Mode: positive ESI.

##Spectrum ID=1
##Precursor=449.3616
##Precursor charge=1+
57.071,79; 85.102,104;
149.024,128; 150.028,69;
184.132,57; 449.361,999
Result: Composition C26H50NaO4+; not identified further. This ion alone may not settle the call. Retention 7 s.

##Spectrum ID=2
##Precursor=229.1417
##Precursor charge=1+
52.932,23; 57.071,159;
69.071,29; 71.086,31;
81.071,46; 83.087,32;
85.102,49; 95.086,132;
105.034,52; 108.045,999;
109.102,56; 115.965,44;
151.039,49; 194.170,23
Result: Ion formula probably C10H22NaO4+. A better scan would help confirm this. Much of the strong signal is not assigned to this ion. Retention 43 s.

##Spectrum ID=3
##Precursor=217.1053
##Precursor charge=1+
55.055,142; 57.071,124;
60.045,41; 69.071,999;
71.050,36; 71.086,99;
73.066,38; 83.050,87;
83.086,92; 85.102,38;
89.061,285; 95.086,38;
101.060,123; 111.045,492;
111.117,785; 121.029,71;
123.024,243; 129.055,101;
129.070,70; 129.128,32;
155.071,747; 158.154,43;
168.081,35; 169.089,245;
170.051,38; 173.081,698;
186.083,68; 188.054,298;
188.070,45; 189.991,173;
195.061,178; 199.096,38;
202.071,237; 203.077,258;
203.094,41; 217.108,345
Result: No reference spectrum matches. Tentative formulas, best first: C8H18NaO5+ (68% of fragment height). Low-mass fragments fit 129.070 C10H9+, 89.061 C4H9O2+, 71.086 C5H11+, 57.071 C4H9+, 55.055 C4H7+. Often a marker: 89.061 (polyethylene glycol unit); isomers are possible. Retention 43 s.

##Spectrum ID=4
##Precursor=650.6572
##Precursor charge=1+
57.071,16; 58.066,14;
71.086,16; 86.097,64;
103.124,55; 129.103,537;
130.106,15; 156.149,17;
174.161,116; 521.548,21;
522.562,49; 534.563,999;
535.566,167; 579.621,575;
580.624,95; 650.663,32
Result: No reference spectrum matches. Tentative formulas, best first: C41H84N3O2+ (78% of fragment height). Low-mass fragments fit 174.161 C8H20N3O+, 103.124 C5H15N2+, 86.097 C5H12N+. Retention 44 s.

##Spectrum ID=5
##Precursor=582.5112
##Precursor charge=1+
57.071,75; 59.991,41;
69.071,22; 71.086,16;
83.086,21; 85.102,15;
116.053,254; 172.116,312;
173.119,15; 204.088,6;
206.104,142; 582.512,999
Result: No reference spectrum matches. No confident formula. Low-mass fragments fit 83.086 C6H11+, 71.086 C5H11+, 69.071 C5H9+, 57.071 C4H9+. Retention 45 s.

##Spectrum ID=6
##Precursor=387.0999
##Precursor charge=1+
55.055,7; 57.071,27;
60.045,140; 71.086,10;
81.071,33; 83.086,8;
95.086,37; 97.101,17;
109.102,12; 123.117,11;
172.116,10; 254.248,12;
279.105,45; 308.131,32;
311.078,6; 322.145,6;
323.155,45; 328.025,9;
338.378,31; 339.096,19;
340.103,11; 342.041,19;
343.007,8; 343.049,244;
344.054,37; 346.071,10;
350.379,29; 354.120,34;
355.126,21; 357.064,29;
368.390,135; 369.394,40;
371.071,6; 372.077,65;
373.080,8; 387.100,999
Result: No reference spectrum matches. No confident formula. Low-mass fragments fit 109.102 C8H13+, 97.101 C7H13+, 95.086 C7H11+, 81.071 C6H9+, 60.045 C2H6NO+, 57.071 C4H9+. Retention 45 s.

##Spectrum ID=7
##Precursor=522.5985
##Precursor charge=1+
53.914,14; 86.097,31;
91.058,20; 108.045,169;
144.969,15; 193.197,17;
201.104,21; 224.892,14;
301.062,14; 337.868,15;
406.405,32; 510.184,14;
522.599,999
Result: Ion formula probably C36H76N+. Retention 48 s.

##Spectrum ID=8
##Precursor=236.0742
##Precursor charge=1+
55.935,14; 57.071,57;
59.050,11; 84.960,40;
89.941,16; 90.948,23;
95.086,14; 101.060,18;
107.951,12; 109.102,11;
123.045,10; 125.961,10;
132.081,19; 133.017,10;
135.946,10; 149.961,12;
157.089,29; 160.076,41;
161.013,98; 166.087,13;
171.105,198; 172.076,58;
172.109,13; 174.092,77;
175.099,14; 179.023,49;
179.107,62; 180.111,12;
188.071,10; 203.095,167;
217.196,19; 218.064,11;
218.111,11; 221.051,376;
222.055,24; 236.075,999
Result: [M+H]+ of C12H13NO2S; best candidate, uncertain: 5-(dimethylamino)naphthalene-1-sulfinic acid, CN(C)c1cccc2c(S(=O)O)cccc12. Likely class: Naphthalenes. Estimated probability 0.63. Retention 261 s.
Peak assignments: 57.071 C4H9+ | 101.060 C5H9O2+ | 132.081 C9H10N+ | 160.076 C10H10NO+ | 171.105 C12H13N+• | 172.076 C11H10NO+ | 174.092 C11H12NO+ | 203.095 C12H13NO2+• | 221.051 C11H11NO2S+• | 236.075 C12H14NO2S+ (precursor)
Structure candidates for C12H13NO2S [M+H]+, most likely first: 0.63 5-(dimethylamino)naphthalene-1-sulfinic acid, CN(C)c1cccc2c(S(=O)O)cccc12 | 0.37 none of these

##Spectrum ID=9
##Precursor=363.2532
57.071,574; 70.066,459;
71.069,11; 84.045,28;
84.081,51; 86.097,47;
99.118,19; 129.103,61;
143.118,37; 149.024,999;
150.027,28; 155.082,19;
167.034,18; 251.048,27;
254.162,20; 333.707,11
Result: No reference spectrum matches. No confident formula. Low-mass fragments fit 84.081 C5H10N+, 70.066 C4H8N+, 57.071 C4H9+. Often a marker: 70.066 (proline immonium); isomers are possible. Retention 286 s.

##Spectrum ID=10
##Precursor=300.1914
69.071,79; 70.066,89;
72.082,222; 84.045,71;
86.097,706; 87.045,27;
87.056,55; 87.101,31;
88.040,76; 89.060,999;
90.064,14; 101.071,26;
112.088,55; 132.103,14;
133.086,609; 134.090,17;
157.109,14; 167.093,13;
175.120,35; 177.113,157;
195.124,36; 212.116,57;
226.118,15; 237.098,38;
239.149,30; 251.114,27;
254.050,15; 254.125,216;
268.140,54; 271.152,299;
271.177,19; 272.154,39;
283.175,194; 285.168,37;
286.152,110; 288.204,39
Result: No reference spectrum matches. No confident formula. Low-mass fragments fit 112.088 C5H10N3+, 89.060 C4H9O2+, 88.040 C3H6NO2+, 87.056 C3H7N2O+, 86.097 C5H12N+, 84.045 C4H6NO+, 72.082 C4H10N+, 70.066 C4H8N+, 69.071 C5H9+. Often a marker: 89.060 (polyethylene glycol unit), 86.097 (leucine or isoleucine immonium); isomers are possible. Retention 364 s.

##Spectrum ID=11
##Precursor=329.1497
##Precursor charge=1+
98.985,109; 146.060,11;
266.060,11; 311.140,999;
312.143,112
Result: Ion formula probably C18H21N2O4+. Estimated probability 0.53. Retention 417 s.
Peak assignments: 311.140 C18H19N2O3+

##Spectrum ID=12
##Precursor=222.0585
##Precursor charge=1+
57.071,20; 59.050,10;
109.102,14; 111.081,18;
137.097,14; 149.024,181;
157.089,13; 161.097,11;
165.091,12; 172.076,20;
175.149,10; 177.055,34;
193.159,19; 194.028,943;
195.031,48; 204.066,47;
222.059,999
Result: Ion formula probably C11H12NO2S+. Estimated probability 0.66. Retention 444 s.
Peak assignments: 194.028 C9H8NO2S+ | 222.059 C11H12NO2S+ (precursor)

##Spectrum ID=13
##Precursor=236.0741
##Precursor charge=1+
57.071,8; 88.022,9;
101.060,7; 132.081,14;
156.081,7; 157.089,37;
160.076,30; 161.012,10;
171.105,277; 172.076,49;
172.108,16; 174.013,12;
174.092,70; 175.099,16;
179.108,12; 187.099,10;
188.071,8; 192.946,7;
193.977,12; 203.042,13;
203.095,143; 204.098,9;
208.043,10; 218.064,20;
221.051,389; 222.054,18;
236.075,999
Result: [M+H]+ of C12H13NO2S; best candidate, uncertain: 5-(dimethylamino)naphthalene-1-sulfinic acid, CN(C)c1cccc2c(S(=O)O)cccc12. Likely class: Naphthalenes. Estimated probability 0.54. Retention 444 s.
Peak assignments: 160.076 C10H10NO+ | 171.105 C12H13N+• | 172.076 C11H10NO+ | 174.092 C11H12NO+ | 203.095 C12H13NO2+• | 218.064 C12H12NOS+ | 221.051 C11H11NO2S+• | 236.075 C12H14NO2S+ (precursor)
Structure candidates for C12H13NO2S [M+H]+, most likely first: 0.54 5-(dimethylamino)naphthalene-1-sulfinic acid, CN(C)c1cccc2c(S(=O)O)cccc12 | 0.46 none of these

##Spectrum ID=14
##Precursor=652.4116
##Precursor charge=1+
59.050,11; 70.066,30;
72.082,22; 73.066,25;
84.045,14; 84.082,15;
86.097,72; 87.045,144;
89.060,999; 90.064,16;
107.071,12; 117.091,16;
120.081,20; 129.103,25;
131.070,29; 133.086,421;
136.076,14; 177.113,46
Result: Likely HO-PEG14-OH, OCCOCCOCCOCCOCCOCCOCCOCCOCCOCCOCCOCCOCCOCCO (C28H58O15, [M+NH4]+). Likely class: Organooxygen compounds. Estimated probability 0.85. Retention 463 s.
Peak assignments: 87.045 C4H7O2+ | 89.060 C4H9O2+ | 133.086 C6H13O3+ | 177.113 C8H17O4+
Structure candidates for C28H58O15 [M+NH4]+, most likely first: 0.85 HO-PEG14-OH, OCCOCCOCCOCCOCCOCCOCCOCCOCCOCCOCCOCCOCCOCCO | 0.15 none of these

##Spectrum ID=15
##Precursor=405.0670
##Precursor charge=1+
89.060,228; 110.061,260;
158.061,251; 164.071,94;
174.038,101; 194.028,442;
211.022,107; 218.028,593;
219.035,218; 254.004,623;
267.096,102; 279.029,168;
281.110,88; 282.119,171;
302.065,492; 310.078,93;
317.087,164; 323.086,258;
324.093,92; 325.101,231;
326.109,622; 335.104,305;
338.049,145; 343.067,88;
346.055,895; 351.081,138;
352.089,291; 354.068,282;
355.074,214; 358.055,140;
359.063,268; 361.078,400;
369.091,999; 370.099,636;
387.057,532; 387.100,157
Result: Ion C19H18ClN2O4S+, likely [M+H]+ of C19H17ClN2O4S; structure open. Estimated probability 0.90. Retention 491 s.
Peak assignments: 110.061 C6H8NO+ | 158.061 C10H8NO+ | 164.071 C9H10NO2+ | 174.038 C10H8NS+ | 194.028 C9H8NO2S+ | 211.022 C13H7OS+ | 218.028 C11H8NO2S+ | 254.004 C11H9ClNO2S+ | 267.096 C18H16Cl+ | 302.065 C19H12NOS+ | 317.087 C17H17O4S+ | 323.086 C18H15N2O2S+ | 325.101 C18H17N2O2S+ | 326.109 C18H18N2O2S+• | 335.104 C19H15N2O4+ | 338.049 C18H11ClN2O3+• | 346.055 C17H15ClN2O2S+• | 351.081 C19H15N2O3S+ | 352.089 C19H16N2O3S+• | 358.055 C18H15ClN2O2S+• | 359.063 C18H16ClN2O2S+ | 361.078 C18H18ClN2O2S+

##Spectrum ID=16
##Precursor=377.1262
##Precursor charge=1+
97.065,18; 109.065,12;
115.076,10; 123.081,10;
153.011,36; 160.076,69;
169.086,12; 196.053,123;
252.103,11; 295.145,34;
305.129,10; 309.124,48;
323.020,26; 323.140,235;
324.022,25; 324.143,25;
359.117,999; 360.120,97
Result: Ion formula probably C19H22ClN2O4+. Estimated probability 0.57. Retention 513 s.
Peak assignments: 160.076 C10H10NO+ | 196.053 C10H11ClNO+ | 309.124 C18H17N2O3+ | 323.140 C19H19N2O3+ | 359.117 C19H20ClN2O3+

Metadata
Sample metadata: run type: blank; method: hydroxyl derivatization
Dataset: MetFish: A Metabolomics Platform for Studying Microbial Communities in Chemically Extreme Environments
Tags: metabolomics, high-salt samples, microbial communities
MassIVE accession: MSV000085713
